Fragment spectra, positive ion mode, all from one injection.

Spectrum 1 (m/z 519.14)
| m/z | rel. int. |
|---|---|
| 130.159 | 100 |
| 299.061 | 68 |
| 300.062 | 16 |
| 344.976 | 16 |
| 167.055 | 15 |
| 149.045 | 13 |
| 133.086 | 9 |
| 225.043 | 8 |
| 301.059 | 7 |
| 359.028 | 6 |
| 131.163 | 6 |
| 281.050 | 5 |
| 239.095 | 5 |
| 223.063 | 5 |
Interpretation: Reads as siloxane background ion. A better scan would help confirm this. (p = 0.93). Eluted at 67.5 min.

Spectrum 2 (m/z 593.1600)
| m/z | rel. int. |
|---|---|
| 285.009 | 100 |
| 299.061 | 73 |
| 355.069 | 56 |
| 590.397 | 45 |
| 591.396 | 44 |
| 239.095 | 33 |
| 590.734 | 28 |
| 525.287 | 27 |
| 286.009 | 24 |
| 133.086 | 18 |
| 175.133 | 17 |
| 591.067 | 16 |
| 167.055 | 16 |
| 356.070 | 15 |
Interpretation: Reads as siloxane background ion. (p = 0.95). Eluted at 67.5 min.

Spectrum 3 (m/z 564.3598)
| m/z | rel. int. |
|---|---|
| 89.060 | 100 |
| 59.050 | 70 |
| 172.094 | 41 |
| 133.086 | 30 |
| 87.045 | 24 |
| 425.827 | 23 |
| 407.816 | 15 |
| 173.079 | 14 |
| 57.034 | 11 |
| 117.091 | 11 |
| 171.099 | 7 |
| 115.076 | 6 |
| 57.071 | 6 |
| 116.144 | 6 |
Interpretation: Fragments with one fitting formula: 117.091 C6H13O2+, 116.144 C7H18N+, 89.060 C4H9O2+, 87.045 C4H7O2+, 59.050 C3H7O+, 57.071 C4H9+, 57.034 C3H5O+. Often a marker: 89.060 (polyethylene glycol unit); isomers are possible. Eluted at 67.5 min.

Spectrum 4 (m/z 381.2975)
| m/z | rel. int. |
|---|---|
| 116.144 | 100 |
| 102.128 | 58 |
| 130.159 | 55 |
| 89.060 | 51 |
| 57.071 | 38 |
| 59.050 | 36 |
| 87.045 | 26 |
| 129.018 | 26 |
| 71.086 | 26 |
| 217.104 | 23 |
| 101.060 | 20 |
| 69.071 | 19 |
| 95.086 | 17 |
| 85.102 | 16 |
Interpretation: Fragments with one fitting formula: 130.159 C8H20N+, 116.144 C7H18N+, 102.128 C6H16N+, 101.060 C5H9O2+, 95.086 C7H11+, 89.060 C4H9O2+, 87.045 C4H7O2+, 85.102 C6H13+, 71.086 C5H11+, 69.071 C5H9+, 59.050 C3H7O+, 57.071 C4H9+. Often a marker: 89.060 (polyethylene glycol unit); isomers are possible. Eluted at 67.6 min.

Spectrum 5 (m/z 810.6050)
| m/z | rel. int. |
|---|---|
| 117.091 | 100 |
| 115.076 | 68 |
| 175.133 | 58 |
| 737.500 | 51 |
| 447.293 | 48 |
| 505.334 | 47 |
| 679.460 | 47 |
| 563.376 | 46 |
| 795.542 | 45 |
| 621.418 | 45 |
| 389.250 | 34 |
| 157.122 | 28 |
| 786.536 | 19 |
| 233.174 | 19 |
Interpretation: Fragments with one fitting formula: 117.091 C6H13O2+, 115.076 C6H11O2+. Eluted at 67.6 min.

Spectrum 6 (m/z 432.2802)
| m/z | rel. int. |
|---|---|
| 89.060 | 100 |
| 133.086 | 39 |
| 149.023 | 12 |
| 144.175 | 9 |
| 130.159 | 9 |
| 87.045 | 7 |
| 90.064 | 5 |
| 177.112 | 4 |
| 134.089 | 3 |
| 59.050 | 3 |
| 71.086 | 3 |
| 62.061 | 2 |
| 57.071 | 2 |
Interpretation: Fragments with one fitting formula: 144.175 C9H22N+, 130.159 C8H20N+, 89.060 C4H9O2+, 87.045 C4H7O2+. Often a marker: 89.060 (polyethylene glycol unit); isomers are possible. Eluted at 67.6 min.

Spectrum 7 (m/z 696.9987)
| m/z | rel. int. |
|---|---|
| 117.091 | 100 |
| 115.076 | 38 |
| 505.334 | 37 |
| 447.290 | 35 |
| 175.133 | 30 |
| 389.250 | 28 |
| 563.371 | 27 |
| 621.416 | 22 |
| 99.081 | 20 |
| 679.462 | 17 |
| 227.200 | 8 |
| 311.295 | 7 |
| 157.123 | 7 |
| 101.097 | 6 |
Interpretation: Fragments with one fitting formula: 117.091 C6H13O2+, 115.076 C6H11O2+, 101.097 C6H13O+, 99.081 C6H11O+. Eluted at 67.6 min.

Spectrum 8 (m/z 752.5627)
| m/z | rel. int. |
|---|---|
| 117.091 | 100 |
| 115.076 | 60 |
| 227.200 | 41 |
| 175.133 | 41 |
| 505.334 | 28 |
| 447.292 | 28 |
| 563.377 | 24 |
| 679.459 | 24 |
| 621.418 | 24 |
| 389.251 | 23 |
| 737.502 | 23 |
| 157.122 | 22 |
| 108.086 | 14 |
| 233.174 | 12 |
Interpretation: Fragments with one fitting formula: 117.091 C6H13O2+, 115.076 C6H11O2+. Eluted at 67.6 min.

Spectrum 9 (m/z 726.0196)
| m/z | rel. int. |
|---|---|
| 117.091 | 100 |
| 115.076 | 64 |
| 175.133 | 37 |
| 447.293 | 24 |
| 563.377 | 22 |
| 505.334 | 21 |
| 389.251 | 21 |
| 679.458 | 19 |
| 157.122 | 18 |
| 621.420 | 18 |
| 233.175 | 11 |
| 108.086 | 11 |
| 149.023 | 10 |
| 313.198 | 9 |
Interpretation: Fragments with one fitting formula: 117.091 C6H13O2+, 115.076 C6H11O2+. Eluted at 67.6 min.

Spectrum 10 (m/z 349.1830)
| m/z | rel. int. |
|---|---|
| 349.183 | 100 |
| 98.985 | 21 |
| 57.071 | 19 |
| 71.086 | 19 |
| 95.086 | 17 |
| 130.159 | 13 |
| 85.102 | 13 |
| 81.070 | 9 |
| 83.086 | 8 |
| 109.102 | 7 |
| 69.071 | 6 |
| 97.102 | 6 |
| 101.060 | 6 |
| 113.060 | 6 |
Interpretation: Fragments with one fitting formula: 130.159 C8H20N+, 109.102 C8H13+, 101.060 C5H9O2+, 97.102 C7H13+, 95.086 C7H11+, 85.102 C6H13+, 83.086 C6H11+, 81.070 C6H9+, 71.086 C5H11+, 69.071 C5H9+, 57.071 C4H9+. Eluted at 67.6 min.

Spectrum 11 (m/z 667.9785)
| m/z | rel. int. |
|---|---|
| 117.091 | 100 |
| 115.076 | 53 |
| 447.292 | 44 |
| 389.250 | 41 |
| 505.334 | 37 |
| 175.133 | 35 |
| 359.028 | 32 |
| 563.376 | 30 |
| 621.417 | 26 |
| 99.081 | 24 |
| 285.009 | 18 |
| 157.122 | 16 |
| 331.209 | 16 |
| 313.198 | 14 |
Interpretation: Fragments with one fitting formula: 115.076 C6H11O2+, 99.081 C6H11O+. Eluted at 67.6 min.

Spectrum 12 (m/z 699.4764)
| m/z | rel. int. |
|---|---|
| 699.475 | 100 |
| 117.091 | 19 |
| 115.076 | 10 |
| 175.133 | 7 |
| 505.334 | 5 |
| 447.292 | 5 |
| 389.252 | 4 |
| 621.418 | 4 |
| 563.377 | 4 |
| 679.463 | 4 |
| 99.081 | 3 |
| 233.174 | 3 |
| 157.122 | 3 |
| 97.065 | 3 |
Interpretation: Fragments with one fitting formula: 117.091 C6H13O2+, 115.076 C6H11O2+, 99.081 C6H11O+, 97.065 C6H9O+. Eluted at 67.7 min.

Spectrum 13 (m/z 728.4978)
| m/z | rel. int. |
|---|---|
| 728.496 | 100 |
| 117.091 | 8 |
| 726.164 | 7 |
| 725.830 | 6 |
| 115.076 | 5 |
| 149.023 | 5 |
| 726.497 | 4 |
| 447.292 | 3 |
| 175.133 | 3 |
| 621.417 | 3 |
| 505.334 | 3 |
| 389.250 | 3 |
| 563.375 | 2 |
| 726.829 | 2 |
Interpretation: Fragments with one fitting formula: 115.076 C6H11O2+. Eluted at 67.7 min.

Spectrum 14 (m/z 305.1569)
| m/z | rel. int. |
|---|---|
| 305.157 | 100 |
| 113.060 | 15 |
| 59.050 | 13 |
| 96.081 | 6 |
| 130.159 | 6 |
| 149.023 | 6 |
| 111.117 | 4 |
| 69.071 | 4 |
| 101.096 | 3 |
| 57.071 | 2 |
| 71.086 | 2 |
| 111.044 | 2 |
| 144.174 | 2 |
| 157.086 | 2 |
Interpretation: Fragments with one fitting formula: 130.159 C8H20N+, 113.060 C6H9O2+, 111.117 C8H15+, 111.044 C6H7O2+, 101.096 C6H13O+, 96.081 C6H10N+, 71.086 C5H11+, 69.071 C5H9+, 59.050 C3H7O+, 57.071 C4H9+. Eluted at 67.7 min.

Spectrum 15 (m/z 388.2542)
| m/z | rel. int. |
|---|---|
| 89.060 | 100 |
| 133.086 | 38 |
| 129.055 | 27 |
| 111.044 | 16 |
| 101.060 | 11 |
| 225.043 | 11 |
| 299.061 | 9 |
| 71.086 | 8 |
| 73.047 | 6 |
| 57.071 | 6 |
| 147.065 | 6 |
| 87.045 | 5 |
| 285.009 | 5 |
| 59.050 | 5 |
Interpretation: Fragments with one fitting formula: 111.044 C6H7O2+, 101.060 C5H9O2+, 89.060 C4H9O2+, 87.045 C4H7O2+, 71.086 C5H11+, 57.071 C4H9+. Often a marker: 89.060 (polyethylene glycol unit); isomers are possible. Eluted at 67.7 min.

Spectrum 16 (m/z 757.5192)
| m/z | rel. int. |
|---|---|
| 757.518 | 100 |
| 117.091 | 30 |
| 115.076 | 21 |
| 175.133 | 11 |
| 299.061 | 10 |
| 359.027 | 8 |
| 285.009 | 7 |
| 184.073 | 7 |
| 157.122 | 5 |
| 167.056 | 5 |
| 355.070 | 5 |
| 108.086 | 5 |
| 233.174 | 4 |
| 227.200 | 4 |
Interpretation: Fragments with one fitting formula: 117.091 C6H13O2+, 115.076 C6H11O2+. Eluted at 67.7 min.

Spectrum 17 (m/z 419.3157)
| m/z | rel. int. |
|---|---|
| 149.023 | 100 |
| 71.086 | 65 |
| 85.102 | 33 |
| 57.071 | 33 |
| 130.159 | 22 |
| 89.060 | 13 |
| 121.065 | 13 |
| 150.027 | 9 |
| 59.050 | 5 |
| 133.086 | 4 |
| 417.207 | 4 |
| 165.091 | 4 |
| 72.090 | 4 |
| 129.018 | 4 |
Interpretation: Fragments with one fitting formula: 130.159 C8H20N+, 89.060 C4H9O2+, 85.102 C6H13+, 71.086 C5H11+, 59.050 C3H7O+, 57.071 C4H9+. Eluted at 67.7 min.

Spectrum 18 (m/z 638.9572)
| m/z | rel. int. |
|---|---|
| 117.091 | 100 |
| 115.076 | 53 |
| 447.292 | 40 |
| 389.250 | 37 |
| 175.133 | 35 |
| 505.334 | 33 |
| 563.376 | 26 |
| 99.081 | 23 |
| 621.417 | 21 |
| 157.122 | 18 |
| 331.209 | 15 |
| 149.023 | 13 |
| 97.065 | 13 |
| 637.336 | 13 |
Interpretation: Fragments with one fitting formula: 117.091 C6H13O2+, 115.076 C6H11O2+, 99.081 C6H11O+, 97.065 C6H9O+. Eluted at 67.7 min.

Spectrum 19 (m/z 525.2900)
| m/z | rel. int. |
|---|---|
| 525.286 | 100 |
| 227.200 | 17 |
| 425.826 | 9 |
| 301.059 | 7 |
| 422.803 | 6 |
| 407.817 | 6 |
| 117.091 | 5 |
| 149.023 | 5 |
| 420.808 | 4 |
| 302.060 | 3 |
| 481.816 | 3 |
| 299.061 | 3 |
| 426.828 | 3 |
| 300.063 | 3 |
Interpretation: Unassigned. Eluted at 67.7 min.

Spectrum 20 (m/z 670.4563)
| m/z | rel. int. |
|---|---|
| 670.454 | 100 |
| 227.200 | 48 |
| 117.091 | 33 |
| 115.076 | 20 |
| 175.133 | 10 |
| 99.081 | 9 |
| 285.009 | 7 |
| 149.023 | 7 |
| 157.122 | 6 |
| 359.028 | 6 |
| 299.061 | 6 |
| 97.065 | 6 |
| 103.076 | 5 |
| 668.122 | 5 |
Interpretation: Fragments with one fitting formula: 117.091 C6H13O2+, 115.076 C6H11O2+, 103.076 C5H11O2+, 99.081 C6H11O+, 97.065 C6H9O+. Eluted at 67.7 min.

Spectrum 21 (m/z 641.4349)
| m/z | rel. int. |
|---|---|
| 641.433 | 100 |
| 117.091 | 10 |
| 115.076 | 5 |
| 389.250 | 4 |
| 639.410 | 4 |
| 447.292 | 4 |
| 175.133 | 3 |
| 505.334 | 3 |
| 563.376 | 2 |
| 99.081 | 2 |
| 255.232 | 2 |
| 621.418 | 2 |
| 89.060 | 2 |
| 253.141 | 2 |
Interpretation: Fragments with one fitting formula: 115.076 C6H11O2+, 99.081 C6H11O+, 89.060 C4H9O2+. Often a marker: 89.060 (polyethylene glycol unit); isomers are possible. Eluted at 67.7 min.

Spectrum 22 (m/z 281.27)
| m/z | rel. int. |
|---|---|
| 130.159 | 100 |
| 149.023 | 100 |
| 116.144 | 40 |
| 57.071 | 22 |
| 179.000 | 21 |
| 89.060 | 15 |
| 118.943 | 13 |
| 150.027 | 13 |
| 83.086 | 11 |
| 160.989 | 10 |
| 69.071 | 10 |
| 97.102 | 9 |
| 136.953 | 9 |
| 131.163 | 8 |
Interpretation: Fragments with one fitting formula: 130.159 C8H20N+, 116.144 C7H18N+, 69.071 C5H9+, 57.071 C4H9+. Eluted at 67.7 min.

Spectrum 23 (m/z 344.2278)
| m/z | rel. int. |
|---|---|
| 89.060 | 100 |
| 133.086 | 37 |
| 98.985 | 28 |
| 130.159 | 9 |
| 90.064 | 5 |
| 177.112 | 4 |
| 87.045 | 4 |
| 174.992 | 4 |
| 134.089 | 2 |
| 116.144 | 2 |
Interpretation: Fragments with one fitting formula: 130.159 C8H20N+, 89.060 C4H9O2+. Often a marker: 89.060 (polyethylene glycol unit); isomers are possible. Eluted at 67.7 min.

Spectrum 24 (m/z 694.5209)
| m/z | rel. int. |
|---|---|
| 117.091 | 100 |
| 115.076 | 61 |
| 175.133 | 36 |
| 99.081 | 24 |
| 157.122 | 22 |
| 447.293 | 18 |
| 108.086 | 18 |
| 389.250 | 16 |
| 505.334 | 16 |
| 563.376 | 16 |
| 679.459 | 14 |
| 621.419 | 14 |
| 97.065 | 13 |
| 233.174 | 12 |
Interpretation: Fragments with one fitting formula: 117.091 C6H13O2+, 115.076 C6H11O2+, 99.081 C6H11O+, 97.065 C6H9O+. Eluted at 67.7 min.

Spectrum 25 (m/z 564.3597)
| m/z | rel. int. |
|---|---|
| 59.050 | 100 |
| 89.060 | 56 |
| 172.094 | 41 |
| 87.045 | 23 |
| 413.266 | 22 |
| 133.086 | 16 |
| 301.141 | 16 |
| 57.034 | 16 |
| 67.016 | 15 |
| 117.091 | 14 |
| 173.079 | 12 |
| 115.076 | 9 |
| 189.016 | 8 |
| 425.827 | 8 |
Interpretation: Fragments with one fitting formula: 117.091 C6H13O2+, 115.076 C6H11O2+, 89.060 C4H9O2+, 87.045 C4H7O2+, 59.050 C3H7O+, 57.034 C3H5O+. Often a marker: 89.060 (polyethylene glycol unit); isomers are possible. Eluted at 67.7 min.

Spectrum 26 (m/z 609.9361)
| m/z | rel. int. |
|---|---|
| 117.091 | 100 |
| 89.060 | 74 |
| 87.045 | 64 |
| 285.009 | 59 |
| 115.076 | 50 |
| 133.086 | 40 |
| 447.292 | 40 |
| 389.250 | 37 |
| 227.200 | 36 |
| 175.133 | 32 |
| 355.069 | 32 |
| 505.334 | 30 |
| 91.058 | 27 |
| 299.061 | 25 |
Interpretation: Fragments with one fitting formula: 117.091 C6H13O2+, 115.076 C6H11O2+, 89.060 C4H9O2+, 87.045 C4H7O2+. Often a marker: 89.060 (polyethylene glycol unit); isomers are possible. Eluted at 67.8 min.

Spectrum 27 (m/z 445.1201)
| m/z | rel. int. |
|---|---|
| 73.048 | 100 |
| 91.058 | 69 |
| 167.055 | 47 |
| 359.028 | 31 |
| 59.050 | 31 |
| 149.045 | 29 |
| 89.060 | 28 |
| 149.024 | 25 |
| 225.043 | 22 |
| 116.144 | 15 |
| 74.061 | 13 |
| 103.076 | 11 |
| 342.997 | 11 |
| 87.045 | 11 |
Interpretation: Fragments with one fitting formula: 116.144 C7H18N+, 103.076 C5H11O2+, 89.060 C4H9O2+, 87.045 C4H7O2+, 74.061 C3H8NO+, 59.050 C3H7O+. Often a marker: 89.060 (polyethylene glycol unit); isomers are possible. Eluted at 67.8 min.

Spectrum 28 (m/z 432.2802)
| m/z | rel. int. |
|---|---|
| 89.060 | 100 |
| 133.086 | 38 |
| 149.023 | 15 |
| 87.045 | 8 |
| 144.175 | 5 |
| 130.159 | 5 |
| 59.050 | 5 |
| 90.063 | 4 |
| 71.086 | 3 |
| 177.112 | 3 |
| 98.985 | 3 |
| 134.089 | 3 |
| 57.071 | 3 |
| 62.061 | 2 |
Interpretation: Fragments with one fitting formula: 144.175 C9H22N+, 130.159 C8H20N+, 89.060 C4H9O2+, 87.045 C4H7O2+. Often a marker: 89.060 (polyethylene glycol unit); isomers are possible. Eluted at 67.8 min.

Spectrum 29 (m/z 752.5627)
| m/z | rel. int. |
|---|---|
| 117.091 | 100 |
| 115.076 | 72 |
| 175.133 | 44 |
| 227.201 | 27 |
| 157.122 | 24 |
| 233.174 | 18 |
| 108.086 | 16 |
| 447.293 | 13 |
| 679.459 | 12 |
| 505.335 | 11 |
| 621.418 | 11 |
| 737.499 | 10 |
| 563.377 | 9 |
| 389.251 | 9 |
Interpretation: Fragments with one fitting formula: 117.091 C6H13O2+, 115.076 C6H11O2+. Eluted at 67.8 min.

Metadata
Organism: Theonella swinhoei
MS platform: Q Exactive
Preparation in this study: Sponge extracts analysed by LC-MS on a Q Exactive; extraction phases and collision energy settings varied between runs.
Project: Theonella swinhoei (white chemotype)
Repository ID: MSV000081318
